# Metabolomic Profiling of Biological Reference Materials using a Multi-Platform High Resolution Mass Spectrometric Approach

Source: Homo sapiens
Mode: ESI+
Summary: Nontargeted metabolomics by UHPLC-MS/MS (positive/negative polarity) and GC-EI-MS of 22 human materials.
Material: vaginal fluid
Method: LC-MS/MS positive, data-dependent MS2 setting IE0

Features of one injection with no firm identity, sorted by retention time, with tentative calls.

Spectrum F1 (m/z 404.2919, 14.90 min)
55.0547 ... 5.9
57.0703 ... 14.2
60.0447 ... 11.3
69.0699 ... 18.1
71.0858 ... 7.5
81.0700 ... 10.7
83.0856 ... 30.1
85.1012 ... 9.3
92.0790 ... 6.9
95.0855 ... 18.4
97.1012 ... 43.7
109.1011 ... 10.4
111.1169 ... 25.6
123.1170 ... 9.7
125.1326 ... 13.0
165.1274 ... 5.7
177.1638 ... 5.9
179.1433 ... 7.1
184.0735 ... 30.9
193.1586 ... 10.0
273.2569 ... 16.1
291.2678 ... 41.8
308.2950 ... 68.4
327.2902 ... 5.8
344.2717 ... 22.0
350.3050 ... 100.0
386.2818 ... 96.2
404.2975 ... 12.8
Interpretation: Neutral losses: H2O to 386.2818, C2H4O2 to 344.2717. Fragments with one fitting formula: 111.1169 C8H15+, 97.1012 C7H13+, 95.0855 C7H11+, 83.0856 C6H11+, 69.0699 C5H9+.

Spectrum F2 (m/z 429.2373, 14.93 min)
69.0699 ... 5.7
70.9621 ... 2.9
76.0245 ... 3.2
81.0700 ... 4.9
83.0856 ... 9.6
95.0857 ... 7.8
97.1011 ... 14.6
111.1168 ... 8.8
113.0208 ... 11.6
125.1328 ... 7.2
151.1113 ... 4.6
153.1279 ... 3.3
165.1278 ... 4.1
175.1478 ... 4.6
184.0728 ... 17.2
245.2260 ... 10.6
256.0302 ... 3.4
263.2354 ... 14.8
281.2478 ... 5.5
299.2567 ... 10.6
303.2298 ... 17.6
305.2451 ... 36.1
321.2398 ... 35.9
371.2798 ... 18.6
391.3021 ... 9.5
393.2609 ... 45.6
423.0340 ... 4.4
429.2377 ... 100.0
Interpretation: Neutral losses: HCl to 393.2609. Fragments with one fitting formula: 125.1328 C9H17+, 111.1168 C8H15+, 97.1011 C7H13+, 95.0857 C7H11+, 83.0856 C6H11+.

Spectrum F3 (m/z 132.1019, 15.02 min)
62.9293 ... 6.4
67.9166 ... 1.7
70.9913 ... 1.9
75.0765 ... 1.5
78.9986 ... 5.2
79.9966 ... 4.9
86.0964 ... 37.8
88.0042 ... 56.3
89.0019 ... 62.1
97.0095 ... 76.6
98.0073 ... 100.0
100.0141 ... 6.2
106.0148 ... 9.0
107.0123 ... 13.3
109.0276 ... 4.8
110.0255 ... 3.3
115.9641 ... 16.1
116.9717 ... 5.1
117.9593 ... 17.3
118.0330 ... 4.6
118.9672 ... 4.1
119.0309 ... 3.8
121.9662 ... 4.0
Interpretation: Neutral losses: CH2O2 to 86.0964. Ion C6H14NO2+, likely [M+H]+ of C6H13NO2; structure open. Some main peaks are unassigned, so the spectrum may be mixed.

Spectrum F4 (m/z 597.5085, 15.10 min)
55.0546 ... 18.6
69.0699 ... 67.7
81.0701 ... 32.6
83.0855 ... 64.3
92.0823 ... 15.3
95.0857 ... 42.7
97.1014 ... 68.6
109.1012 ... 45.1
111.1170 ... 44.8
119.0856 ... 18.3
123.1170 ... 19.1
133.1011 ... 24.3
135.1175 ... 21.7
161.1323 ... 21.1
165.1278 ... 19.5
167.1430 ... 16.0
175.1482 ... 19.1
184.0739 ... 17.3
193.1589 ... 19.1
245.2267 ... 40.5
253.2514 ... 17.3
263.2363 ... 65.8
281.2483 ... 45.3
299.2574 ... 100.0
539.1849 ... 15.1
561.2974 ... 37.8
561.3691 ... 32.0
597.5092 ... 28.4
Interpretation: Main product ions: 299.2574 C18H35O3+, 97.1014 C7H13+, 69.0699 C5H9+. Ion formula probably C36H69O6+.

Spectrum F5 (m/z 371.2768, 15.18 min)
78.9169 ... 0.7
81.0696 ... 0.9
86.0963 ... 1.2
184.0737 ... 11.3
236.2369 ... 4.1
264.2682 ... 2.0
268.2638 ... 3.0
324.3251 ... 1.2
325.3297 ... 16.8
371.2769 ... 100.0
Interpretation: Fragments with one fitting formula: 86.0963 C5H12N+, 81.0696 C6H9+.

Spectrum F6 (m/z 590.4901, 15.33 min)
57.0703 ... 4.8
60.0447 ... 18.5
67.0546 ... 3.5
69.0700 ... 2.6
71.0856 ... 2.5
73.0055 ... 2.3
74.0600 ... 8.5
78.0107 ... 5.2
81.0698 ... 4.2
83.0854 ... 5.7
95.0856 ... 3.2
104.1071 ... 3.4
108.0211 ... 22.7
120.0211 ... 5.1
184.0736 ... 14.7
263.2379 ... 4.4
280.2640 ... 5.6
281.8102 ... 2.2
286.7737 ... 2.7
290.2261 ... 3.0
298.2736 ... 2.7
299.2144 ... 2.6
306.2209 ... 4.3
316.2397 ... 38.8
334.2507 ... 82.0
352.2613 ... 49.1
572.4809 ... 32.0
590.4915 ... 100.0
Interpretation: Neutral losses: H2O to 572.4809. Fragments with one fitting formula: 83.0854 C6H11+, 81.0698 C6H9+, 74.0600 C3H8NO+, 60.0447 C2H6NO+, 57.0703 C4H9+. Tentative formulas, best first: C33H69NO5P+ (score 0.56, explains 97%); C38H65NNaO2+ (score 0.08, explains 88%). Top candidate: [M+H]+ of C33H68NO5P.

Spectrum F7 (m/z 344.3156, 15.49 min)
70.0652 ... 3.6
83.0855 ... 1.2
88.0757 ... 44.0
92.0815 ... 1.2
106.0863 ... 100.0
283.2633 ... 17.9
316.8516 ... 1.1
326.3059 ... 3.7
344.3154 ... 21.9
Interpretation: [M+H]+ of C20H41NO3; probably N,N-bis(2-hydroxyethyl)hexadecanamide, CCCCCCCCCCCCCCCC(=O)N(CCO)CCO or a near isomer. Likely class: Fatty Acyls.
Ranked candidates for C20H41NO3 [M+H]+: N,N-bis(2-hydroxyethyl)hexadecanamide, CCCCCCCCCCCCCCCC(=O)N(CCO)CCO 78% | something else 22%

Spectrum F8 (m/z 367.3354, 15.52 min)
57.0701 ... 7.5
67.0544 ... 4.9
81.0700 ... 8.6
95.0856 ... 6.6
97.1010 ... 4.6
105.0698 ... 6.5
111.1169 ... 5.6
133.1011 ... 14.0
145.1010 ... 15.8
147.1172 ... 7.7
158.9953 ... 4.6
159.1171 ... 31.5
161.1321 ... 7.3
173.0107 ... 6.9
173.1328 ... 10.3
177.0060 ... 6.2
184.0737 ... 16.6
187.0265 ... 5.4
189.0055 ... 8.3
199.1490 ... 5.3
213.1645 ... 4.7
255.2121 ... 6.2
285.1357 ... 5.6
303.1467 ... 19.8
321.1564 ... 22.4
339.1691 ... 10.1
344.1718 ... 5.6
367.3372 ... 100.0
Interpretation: Fragments with one fitting formula: 173.1328 C13H17+, 159.1171 C12H15+, 145.1010 C11H13+, 133.1011 C10H13+, 81.0700 C6H9+.

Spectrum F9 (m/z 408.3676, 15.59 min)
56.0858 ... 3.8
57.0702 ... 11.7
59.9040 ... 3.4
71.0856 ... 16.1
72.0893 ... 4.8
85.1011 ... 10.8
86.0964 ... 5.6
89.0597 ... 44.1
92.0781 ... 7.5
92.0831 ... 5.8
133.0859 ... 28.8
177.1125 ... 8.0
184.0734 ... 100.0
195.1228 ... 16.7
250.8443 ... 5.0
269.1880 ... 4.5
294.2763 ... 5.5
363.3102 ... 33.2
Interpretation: Neutral losses: C2H7N to 363.3102. Fragments with one fitting formula: 133.0859 C6H13O3+, 89.0597 C4H9O2+, 85.1011 C6H13+, 71.0856 C5H11+, 57.0702 C4H9+.

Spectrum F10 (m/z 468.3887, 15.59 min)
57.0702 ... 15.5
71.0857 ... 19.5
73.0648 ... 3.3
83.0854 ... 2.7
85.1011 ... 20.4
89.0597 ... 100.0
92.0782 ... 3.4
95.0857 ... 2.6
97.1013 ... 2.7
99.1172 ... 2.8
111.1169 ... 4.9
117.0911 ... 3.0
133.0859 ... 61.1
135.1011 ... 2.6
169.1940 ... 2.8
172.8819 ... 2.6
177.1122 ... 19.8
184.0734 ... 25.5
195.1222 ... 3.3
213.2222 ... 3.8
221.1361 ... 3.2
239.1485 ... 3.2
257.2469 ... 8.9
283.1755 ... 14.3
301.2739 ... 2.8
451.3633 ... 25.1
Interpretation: Neutral losses: NH3 to 451.3633. Fragment formulas: 451.3633 C24H51O7+, 85.1011 C6H13+, 71.0857 C5H11+, 57.0702 C4H9+. Tentatively Hexaethylene glycol monododecyl ether, CCCCCCCCCCCCOCCOCCOCCOCCOCCOCCO or a related isomer (C24H50O7, [M+NH4]+).
Ranked candidates for C24H50O7 [M+NH4]+: Hexaethylene glycol monododecyl ether, CCCCCCCCCCCCOCCOCCOCCOCCOCCOCCO 63% | something else 37%

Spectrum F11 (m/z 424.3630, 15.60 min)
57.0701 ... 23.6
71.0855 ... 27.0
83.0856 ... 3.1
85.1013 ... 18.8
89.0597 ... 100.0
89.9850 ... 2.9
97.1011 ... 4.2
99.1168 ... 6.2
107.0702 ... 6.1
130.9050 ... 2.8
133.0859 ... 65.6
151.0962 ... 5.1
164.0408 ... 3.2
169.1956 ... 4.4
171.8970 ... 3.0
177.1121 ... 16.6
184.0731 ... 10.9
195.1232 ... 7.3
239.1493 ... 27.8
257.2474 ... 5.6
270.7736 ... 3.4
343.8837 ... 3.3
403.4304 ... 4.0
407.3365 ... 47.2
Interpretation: Neutral losses: NH3 to 407.3365. Peaks explained: 407.3365 C22H47O6+, 239.1493 C10H23O6+, 71.0855 C5H11+, 57.0701 C4H9+. [M+NH4]+ of C22H46O6; probably Laureth-5, CCCCCCCCCCCCOCCOCCOCCOCCOCCO or a near isomer.
Ranked candidates for C22H46O6 [M+NH4]+: Laureth-5, CCCCCCCCCCCCOCCOCCOCCOCCOCCO 74% | something else 26%

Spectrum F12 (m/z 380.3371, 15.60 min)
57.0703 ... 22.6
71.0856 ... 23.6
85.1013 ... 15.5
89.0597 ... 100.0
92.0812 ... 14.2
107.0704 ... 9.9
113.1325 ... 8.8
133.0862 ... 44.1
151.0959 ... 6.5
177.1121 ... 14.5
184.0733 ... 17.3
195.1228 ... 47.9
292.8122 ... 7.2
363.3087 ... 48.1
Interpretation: [M+NH4]+ of C20H42O5; probably 3,6,9,12-Tetraoxatetracosan-1-ol, CCCCCCCCCCCCOCCOCCOCCOCCO or a near isomer. Likely class: Organooxygen compounds.
Ranked candidates for C20H42O5 [M+NH4]+: 3,6,9,12-Tetraoxatetracosan-1-ol, CCCCCCCCCCCCOCCOCCOCCOCCO 78% | 2-[2-[2-[2-(5-methylundecoxy)ethoxy]ethoxy]ethoxy]ethanol, CCCCCCC(C)CCCCOCCOCCOCCOCCO 5% | something else 17%

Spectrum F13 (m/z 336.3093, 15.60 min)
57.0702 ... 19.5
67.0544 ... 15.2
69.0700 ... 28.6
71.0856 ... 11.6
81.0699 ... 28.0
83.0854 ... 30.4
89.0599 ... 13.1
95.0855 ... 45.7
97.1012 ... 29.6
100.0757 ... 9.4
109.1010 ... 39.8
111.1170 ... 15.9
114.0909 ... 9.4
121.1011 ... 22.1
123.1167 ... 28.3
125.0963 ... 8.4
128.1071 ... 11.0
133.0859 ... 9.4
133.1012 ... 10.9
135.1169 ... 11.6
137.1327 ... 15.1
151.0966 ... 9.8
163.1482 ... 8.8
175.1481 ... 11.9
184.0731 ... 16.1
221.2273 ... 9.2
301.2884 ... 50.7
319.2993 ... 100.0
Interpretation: Fragments with one fitting formula: 109.1010 C8H13+, 97.1012 C7H13+, 95.0855 C7H11+, 83.0854 C6H11+, 69.0700 C5H9+.

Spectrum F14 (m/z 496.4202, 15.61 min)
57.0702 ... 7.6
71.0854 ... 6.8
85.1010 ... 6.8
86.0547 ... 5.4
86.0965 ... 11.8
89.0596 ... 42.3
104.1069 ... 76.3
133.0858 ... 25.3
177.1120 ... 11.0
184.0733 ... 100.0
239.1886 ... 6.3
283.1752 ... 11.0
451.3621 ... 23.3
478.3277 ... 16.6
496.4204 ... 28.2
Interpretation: Neutral losses: C2H7N to 451.3621. Fragments with one fitting formula: 133.0858 C6H13O3+, 104.1069 C5H14NO+, 89.0596 C4H9O2+, 86.0965 C5H12N+, 57.0702 C4H9+.

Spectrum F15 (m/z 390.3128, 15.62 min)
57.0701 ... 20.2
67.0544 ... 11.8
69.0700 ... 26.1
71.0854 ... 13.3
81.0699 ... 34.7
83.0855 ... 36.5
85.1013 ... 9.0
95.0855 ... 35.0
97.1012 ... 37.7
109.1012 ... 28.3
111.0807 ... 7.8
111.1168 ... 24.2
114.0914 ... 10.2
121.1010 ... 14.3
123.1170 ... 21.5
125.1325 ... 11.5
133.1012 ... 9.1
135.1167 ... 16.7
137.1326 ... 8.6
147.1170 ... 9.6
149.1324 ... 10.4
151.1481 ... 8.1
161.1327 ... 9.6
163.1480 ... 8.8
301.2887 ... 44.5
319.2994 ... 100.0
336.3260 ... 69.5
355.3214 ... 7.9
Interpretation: Fragments with one fitting formula: 109.1012 C8H13+, 97.1012 C7H13+, 95.0855 C7H11+, 83.0855 C6H11+, 81.0699 C6H9+.

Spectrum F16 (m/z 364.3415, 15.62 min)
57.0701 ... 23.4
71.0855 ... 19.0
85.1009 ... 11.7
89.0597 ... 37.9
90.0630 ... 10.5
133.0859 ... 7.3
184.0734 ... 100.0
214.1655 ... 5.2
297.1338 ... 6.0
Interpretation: Fragments with one fitting formula: 133.0859 C6H13O3+, 89.0597 C4H9O2+, 85.1009 C6H13+, 71.0855 C5H11+, 57.0701 C4H9+.

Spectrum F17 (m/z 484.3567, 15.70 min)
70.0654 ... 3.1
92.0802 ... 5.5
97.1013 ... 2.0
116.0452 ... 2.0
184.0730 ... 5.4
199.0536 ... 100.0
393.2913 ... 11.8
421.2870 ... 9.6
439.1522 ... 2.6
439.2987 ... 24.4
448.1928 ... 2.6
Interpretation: Neutral losses: C2H7N to 439.2987. Tentative formulas, best first: C26H50N3O3S+ (score 0.09, explains 67%).

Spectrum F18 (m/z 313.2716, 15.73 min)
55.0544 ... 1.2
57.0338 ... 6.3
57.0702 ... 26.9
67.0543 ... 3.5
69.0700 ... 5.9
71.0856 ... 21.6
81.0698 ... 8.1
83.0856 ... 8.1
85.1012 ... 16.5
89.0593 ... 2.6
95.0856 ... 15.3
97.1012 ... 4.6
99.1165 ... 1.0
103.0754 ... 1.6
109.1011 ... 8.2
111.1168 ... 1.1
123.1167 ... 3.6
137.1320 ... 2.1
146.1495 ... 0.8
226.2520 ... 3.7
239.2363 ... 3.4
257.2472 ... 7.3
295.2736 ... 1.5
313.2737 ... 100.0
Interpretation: Fragments with one fitting formula: 109.1011 C8H13+, 95.0856 C7H11+, 85.1012 C6H13+, 71.0856 C5H11+, 57.0702 C4H9+.

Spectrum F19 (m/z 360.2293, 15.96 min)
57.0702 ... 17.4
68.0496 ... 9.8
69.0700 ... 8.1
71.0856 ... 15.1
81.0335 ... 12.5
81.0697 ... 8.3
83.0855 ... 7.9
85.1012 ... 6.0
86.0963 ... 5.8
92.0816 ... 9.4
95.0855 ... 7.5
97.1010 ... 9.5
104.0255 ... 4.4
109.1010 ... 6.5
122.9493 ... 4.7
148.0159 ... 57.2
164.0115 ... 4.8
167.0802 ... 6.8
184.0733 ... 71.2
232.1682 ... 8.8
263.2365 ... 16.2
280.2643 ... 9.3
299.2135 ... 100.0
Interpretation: Fragments with one fitting formula: 97.1010 C7H13+, 81.0335 C5H5O+, 71.0856 C5H11+, 68.0496 C4H6N+, 57.0702 C4H9+. Tentative formulas, best first: C18H35NO4P+ (score 0.14, explains 89%).
